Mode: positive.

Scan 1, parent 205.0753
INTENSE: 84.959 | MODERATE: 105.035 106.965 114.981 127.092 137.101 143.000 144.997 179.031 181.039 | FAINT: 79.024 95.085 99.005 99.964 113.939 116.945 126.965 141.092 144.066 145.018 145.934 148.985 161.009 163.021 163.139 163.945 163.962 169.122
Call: Likely inorganic or metal-containing ion. A better scan would help confirm this. Retention time: 88 s.

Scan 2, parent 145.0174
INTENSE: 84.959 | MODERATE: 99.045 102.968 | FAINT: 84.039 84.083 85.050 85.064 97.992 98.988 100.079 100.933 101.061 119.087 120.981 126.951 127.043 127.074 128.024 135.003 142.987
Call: Likely inorganic or metal-containing ion. Retention time: 114 s.

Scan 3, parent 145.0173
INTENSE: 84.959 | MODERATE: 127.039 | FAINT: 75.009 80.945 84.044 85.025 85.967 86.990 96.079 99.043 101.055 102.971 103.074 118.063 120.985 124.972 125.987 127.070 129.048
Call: Likely inorganic or metal-containing ion. Retention time: 141 s.

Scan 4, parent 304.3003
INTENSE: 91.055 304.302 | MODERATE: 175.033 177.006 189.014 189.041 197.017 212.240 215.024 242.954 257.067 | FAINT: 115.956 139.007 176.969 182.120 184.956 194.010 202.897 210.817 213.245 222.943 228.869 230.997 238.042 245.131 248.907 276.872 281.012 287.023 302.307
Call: Ion formula C21H38N+; adduct and structure open. Retention time: 306 s.

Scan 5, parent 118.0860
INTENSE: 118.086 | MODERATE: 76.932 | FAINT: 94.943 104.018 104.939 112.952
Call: Ion formula probably C5H12NO2+. The call may need more than this one scan. Retention time: 478 s.

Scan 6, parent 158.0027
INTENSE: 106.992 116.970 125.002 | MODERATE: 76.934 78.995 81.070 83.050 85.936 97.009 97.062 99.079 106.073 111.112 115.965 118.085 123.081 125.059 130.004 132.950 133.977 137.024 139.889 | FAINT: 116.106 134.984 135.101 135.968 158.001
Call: No confident match or formula. Retention time: 527 s.

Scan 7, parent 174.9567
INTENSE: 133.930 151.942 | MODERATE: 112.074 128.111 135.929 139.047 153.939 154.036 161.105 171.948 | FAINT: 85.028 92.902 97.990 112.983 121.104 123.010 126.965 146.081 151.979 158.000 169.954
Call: Not annotated. Retention time: 540 s.

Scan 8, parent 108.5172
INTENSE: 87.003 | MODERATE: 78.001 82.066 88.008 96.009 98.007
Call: No annotation. Retention time: 573 s.

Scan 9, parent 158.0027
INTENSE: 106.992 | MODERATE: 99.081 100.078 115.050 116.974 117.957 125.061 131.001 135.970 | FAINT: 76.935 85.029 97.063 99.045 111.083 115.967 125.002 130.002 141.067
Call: Low-mass fragments fit 85.029 C4H5O2+. Tentative formulas, best first: C4H4N3O2S+ (26% of fragment height). Retention time: 590 s.

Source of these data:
Instrument: maXis
Run type: blank
Data set: CMI - UVA Fecal Metabolomics 10.11.2018
